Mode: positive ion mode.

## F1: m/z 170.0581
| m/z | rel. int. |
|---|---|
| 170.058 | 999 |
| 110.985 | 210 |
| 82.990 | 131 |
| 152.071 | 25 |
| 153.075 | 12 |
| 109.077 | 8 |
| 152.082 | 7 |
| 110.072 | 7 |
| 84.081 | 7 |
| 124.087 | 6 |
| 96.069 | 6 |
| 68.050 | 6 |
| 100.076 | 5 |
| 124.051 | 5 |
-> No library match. Formula candidates: C4H13NO4P+ 0.32. Losses from the precursor: C3H9N to 110.985. Elutes at 19 s.

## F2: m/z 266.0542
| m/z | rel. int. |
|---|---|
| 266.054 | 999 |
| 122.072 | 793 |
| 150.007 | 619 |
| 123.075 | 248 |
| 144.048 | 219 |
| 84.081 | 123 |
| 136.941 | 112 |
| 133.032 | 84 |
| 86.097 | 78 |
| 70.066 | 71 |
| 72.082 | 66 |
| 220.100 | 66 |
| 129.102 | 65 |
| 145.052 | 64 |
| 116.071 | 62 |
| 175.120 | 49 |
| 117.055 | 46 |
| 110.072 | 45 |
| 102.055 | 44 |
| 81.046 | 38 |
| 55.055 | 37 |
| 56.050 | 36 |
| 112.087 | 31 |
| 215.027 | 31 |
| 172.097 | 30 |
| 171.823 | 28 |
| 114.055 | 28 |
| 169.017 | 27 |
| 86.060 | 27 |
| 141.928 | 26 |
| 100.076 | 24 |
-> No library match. No confident formula. Low-mass fragments fit 129.102 C6H13N2O+, 122.072 C6H8N3+, 117.055 C5H9O3+, 116.071 C5H10NO2+, 110.072 C5H8N3+, 102.055 C4H8NO2+, 86.097 C5H12N+, 84.081 C5H10N+, 72.082 C4H10N+, 70.066 C4H8N+. Often a marker: 84.081 (lysine or pipecolate immonium); isomers are possible. Elutes at 19 s.

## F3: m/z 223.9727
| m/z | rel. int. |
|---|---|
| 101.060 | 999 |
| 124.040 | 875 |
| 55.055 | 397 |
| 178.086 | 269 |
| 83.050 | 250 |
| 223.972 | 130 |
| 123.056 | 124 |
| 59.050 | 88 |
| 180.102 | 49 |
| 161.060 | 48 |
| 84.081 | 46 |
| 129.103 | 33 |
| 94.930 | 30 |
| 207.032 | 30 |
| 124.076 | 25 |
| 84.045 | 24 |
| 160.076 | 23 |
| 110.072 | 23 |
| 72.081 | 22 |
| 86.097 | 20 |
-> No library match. No confident formula. Elutes at 19 s.

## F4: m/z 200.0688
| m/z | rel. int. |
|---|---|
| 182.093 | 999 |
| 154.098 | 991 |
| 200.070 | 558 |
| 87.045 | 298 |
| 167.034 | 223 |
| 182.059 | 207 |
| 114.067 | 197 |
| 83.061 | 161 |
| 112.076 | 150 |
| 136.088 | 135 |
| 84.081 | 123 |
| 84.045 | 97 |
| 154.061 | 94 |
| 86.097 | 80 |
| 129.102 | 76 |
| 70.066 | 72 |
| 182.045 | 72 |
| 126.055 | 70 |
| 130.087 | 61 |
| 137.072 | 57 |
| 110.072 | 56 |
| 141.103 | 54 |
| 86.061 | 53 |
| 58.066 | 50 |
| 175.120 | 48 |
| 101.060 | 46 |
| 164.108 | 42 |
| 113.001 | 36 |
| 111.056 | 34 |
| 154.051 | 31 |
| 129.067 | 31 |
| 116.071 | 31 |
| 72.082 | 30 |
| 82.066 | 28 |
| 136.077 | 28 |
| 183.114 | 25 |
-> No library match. No confident formula. Losses from the precursor: H2O to 182.059. Low-mass fragments fit 154.061 C6H8N3O2+, 137.072 C7H9N2O+, 136.088 C7H10N3+, 126.055 C6H8NO2+, 114.067 C4H8N3O+, 112.076 C6H10NO+, 110.072 C5H8N3+, 87.045 C4H7O2+, 86.097 C5H12N+, 86.061 C4H8NO+, 84.045 C4H6NO+, 83.061 C4H7N2+, 70.066 C4H8N+. Elutes at 19 s.

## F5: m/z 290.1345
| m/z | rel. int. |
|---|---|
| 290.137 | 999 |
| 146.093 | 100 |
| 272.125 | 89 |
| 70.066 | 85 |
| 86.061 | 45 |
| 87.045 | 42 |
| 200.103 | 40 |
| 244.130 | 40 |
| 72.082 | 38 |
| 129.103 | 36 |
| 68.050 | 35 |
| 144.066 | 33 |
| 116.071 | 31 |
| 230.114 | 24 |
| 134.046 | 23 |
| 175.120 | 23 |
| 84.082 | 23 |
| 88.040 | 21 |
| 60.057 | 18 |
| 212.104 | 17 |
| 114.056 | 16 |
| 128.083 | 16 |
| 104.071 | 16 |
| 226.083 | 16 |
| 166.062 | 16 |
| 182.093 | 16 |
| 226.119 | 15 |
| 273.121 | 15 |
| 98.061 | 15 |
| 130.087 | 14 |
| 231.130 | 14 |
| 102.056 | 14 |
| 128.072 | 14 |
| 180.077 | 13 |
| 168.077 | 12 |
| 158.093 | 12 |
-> Best ion formula, uncertain: C11H20N3O6+. A better scan would help confirm this. Estimated probability 0.89. Elutes at 20 s.
Peaks:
- 290.137: precursor
- 272.125: C11H18N3O5+ (loss of H2O)
- 244.130: C10H18N3O4+ (loss of CH2O2)
- 230.114: C9H16N3O4+ (loss of C2H4O2)
- 226.119: C10H16N3O3+ (loss of CH2O2 + H2O)
- 226.083: C9H12N3O4+ (loss of C2H8O2)
- 212.104: C9H14N3O3+ (loss of C2H6O3)
- 200.103: C8H14N3O3+ (loss of C3H6O3)
- 182.093: C8H12N3O2+
- 180.077: C8H10N3O2+
- 168.077: C7H10N3O2+
- 158.093: C6H12N3O2+
- 146.093: C5H12N3O2+
- 144.066: C6H10NO3+
- 134.046: C4H8NO4+
- 130.087: C6H12NO2+
- 129.103: C6H13N2O+
- 128.083: C5H10N3O+
- 128.072: C6H10NO2+
- 116.071: C5H10NO2+
- 114.056: C5H8NO2+
- 104.071: C4H10NO2+
- 102.056: C4H8NO2+
- 98.061: C5H8NO+
- 88.040: C3H6NO2+
- 87.045: C4H7O2+
- 86.061: C4H8NO+
- 84.082: C5H10N+
- 72.082: C4H10N+
- 70.066: C4H8N+
- 68.050: C4H6N+

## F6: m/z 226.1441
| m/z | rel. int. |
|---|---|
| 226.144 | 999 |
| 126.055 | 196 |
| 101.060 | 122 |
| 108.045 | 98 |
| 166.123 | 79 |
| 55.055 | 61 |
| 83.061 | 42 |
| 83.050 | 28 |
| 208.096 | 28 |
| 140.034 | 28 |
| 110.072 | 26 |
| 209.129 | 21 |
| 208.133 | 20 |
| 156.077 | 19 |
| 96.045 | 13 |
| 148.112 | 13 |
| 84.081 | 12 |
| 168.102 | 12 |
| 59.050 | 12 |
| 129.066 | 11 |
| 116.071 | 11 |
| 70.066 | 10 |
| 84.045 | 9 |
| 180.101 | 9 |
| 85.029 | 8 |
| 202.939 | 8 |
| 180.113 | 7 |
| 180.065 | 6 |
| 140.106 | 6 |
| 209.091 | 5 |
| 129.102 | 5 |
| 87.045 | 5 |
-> Best ion formula, uncertain: C12H20NO3+. Estimated probability 0.89. Elutes at 22 s.
Peaks:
- 226.144: precursor
- 208.133: C12H18NO2+ (loss of H2O)
- 168.102: C9H14NO2+ (loss of C3H6O)
- 166.123: C10H16NO+ (loss of C2H4O2)
- 148.112: C10H14N+ (loss of C2H6O3)
- 140.034: C6H6NO3+ (loss of C6H14)
- 126.055: C6H8NO2+
- 116.071: C5H10NO2+
- 108.045: C6H6NO+
- 101.060: C5H9O2+
- 96.045: C5H6NO+
- 85.029: C4H5O2+
- 84.081: C5H10N+
- 84.045: C4H6NO+
- 83.050: C5H7O+
- 70.066: C4H8N+
- 59.050: C3H7O+
- 55.055: C4H7+
Structure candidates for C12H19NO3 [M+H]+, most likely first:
- 2-(3-cyclohexyl-5-methyl-4H-1,2-oxazol-5-yl)acetic acid, CC1(CC(=O)O)CC(C2CCCCC2)=NO1, p=0.06
- 5-(hept-6-ynoylamino)pentanoic acid, C#CCCCCC(=O)NCCCCC(=O)O, p=0.05
- 6-(hex-5-ynylamino)-6-oxohexanoic acid, C#CCCCCNC(=O)CCCCC(=O)O, p=0.05
- 2-(hept-6-ynoylamino)-3-methylbutanoic acid, C#CCCCCC(=O)NC(C(=O)O)C(C)C, p=0.03
- other, p=0.81

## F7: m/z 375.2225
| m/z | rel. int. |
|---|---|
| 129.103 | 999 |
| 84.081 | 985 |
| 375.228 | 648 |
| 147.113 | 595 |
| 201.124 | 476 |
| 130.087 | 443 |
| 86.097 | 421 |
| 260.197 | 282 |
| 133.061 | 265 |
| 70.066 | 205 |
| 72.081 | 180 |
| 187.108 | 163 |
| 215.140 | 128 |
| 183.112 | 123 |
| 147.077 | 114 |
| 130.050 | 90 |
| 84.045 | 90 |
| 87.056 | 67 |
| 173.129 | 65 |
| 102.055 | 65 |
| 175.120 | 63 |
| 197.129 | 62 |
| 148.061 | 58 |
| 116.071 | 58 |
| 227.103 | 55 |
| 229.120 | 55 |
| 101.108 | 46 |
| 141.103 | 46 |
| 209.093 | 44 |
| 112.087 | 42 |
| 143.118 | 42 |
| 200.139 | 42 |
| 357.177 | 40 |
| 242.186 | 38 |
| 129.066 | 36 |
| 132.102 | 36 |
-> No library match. No confident formula. Low-mass fragments fit 173.129 C8H17N2O2+, 147.113 C6H15N2O2+, 147.077 C5H11N2O3+, 130.087 C6H12NO2+, 130.050 C5H8NO3+, 129.103 C6H13N2O+, 116.071 C5H10NO2+, 102.055 C4H8NO2+, 87.056 C3H7N2O+, 86.097 C5H12N+, 84.081 C5H10N+, 84.045 C4H6NO+, 72.081 C4H10N+, 70.066 C4H8N+. Often a marker: 86.097 (leucine or isoleucine immonium), 84.081 (lysine or pipecolate immonium), 70.066 (proline immonium); isomers are possible. Elutes at 22 s.

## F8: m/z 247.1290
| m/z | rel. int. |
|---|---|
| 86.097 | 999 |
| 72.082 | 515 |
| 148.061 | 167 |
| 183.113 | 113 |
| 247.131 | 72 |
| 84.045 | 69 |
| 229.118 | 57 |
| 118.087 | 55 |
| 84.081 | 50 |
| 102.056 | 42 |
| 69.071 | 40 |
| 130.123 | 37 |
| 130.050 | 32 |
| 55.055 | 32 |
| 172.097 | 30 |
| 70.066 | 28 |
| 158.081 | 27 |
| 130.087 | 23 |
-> [M+H]+ of C10H18N2O5; probably Val-Glu, CC(C)C(N)C(=O)NC(CCC(=O)O)C(=O)O or a near isomer. Class: Carboxylic acids and derivatives. Estimated probability 0.71. Elutes at 23 s.
Peaks:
- 247.131: precursor
- 229.118: C10H17N2O4+ (loss of H2O)
- 183.113: C9H15N2O2+ (loss of CH2O2 + H2O)
- 148.061: C5H10NO4+ (loss of C5H9NO)
- 118.087: C5H12NO2+
- 102.056: C4H8NO2+
- 86.097: C5H12N+
- 84.081: C5H10N+
- 84.045: C4H6NO+
- 72.082: C4H10N+
- 69.071: C5H9+
Structure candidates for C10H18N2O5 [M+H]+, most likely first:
- Val-Glu, CC(C)C(N)C(=O)NC(CCC(=O)O)C(=O)O, p=0.71
- other, p=0.29

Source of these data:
Organism or sample type: Homo sapiens
Instrument: Q Exactive
Time: visit T3
Clinical group: rheumatoid arthritis
Method: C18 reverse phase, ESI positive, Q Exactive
Material: feces
Treatment: anti-inflammatory diet
Extract: methanol-water (1:1)
Dataset: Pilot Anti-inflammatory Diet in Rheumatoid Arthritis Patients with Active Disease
Tags: rheumatoid arthritis, diet
